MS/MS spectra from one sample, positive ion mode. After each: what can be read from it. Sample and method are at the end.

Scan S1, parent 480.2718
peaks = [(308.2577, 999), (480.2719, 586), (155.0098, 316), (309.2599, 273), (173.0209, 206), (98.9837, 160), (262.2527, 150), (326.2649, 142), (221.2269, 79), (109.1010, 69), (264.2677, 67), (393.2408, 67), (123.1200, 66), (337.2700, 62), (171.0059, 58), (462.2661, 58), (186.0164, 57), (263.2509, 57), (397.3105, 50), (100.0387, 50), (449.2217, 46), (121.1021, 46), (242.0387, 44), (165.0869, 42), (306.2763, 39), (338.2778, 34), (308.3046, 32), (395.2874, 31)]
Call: Best ion formula, uncertain: C22H43NO8P+. Confidence 0.68. tR 6.2 min.
Assigned peaks: 480.2719: C22H43NO8P+ (precursor); 393.2408: C19H38O6P+ (C3H5NO2 lost); 308.2577: C19H34NO2+; 264.2677: C18H34N+; 262.2527: C18H32N+; 221.2269: C16H29+; 186.0164: C3H9NO6P+; 173.0209: C3H10O6P+; 171.0059: C3H8O6P+; 155.0098: C3H8O5P+; 109.1010: C8H13+; 100.0387: C4H6NO2+; 98.9837: H4O4P+

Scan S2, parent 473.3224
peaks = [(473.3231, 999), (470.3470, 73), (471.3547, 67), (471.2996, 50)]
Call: Best ion formula, uncertain: C27H46NaO5+. A better scan would help confirm this. tR 6.2 min.

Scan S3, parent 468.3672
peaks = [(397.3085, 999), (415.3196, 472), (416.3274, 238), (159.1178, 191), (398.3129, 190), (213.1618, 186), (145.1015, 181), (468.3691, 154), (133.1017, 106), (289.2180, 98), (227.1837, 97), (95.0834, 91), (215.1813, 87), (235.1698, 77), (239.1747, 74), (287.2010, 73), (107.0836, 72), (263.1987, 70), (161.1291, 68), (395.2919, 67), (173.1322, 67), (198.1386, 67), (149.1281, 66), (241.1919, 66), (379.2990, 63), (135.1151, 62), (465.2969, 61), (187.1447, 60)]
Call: Best ion formula, uncertain: C27H50NO5+. Another ion of the same compound would help confirm this. Confidence 0.51. tR 6.2 min.
Assigned peaks: 468.3691: C27H50NO5+ (precursor); 416.3274: C27H44O3+•; 415.3196: C27H43O3+ (2 H2O + NH3 lost); 397.3085: C27H41O2+ (H9NO3 lost); 379.2990: C27H39O+ (H11NO4 lost); 235.1698: C15H23O2+; 173.1322: C13H17+; 145.1015: C11H13+; 133.1017: C10H13+

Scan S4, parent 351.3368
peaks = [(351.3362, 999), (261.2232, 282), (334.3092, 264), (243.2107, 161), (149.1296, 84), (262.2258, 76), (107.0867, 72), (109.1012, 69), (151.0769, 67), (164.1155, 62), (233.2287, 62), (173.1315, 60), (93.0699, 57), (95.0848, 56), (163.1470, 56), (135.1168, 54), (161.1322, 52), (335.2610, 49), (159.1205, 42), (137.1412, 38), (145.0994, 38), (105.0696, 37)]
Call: Ion formula C22H43N2O+; adduct and structure open. tR 6.3 min.

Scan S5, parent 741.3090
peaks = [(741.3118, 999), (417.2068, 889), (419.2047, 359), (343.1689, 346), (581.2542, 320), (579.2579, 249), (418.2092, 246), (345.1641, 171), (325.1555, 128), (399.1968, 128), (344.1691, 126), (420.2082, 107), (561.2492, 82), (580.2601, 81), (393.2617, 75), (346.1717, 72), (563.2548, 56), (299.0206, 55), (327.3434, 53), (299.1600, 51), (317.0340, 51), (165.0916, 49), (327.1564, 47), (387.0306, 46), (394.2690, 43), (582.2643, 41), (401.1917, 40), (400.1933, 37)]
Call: Losses from the precursor: C6H10O5 to 579.2579. Fragments with one fitting formula: 165.0916 C10H13O2+. Formula: undetermined. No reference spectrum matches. tR 6.3 min.

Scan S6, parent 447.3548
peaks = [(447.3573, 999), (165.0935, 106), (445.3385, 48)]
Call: Ion formula C25H48N2NaO3+; adduct and structure open. Another ion of the same compound would help confirm this. tR 6.3 min.

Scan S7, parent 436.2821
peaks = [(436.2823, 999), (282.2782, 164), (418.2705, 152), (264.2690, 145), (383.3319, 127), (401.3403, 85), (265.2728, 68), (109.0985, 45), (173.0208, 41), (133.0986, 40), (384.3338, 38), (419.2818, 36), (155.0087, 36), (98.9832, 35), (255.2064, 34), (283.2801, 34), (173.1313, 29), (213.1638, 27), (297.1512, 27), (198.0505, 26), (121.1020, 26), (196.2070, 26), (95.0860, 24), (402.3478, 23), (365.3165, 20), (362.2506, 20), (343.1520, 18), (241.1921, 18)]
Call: Best ion formula, uncertain: C21H43NO6P+. tR 6.4 min.

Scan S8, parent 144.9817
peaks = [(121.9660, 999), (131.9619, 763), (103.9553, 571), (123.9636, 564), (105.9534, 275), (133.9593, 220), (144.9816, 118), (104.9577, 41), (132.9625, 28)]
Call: Likely inorganic or metal-containing ion. Confidence 0.80. tR 6.4 min.

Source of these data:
Organism or sample type: Homo sapiens
Instrument: maXis
Study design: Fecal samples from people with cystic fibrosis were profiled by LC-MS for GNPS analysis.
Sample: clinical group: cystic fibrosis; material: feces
Study: CF Fecal study
Accession: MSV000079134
